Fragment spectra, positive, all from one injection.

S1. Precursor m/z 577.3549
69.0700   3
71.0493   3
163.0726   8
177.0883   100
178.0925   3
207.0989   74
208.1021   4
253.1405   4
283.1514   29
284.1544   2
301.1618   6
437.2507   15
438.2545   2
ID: Not annotated. Elutes at 382 s.

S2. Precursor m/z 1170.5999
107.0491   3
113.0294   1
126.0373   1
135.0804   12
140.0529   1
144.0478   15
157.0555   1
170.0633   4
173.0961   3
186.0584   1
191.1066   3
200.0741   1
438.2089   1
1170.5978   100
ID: By mass alone: 135.0804 C9H11O+, 107.0491 C7H7O+. Elutes at 440 s.

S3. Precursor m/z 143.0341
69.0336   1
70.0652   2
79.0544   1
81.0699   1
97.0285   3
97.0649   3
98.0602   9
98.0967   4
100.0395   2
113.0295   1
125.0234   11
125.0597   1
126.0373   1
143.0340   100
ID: Neutral losses: H2O to 125.0234, CH2O2 to 97.0285, C2H2O3 to 69.0336. By mass alone: 125.0234 C6H5O3+, 97.0285 C5H5O2+, 69.0336 C4H5O+. Elutes at 390 s.

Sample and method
Acquired on: Q Exactive
Study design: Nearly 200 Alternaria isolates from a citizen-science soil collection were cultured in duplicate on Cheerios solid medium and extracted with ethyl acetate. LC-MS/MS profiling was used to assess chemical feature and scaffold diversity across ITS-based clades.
Sample metadata: method: C18 reverse phase, positive ESI, Q Exactive; run type: blank
Study: Chemical and Genetic Fungal Diversity
MassIVE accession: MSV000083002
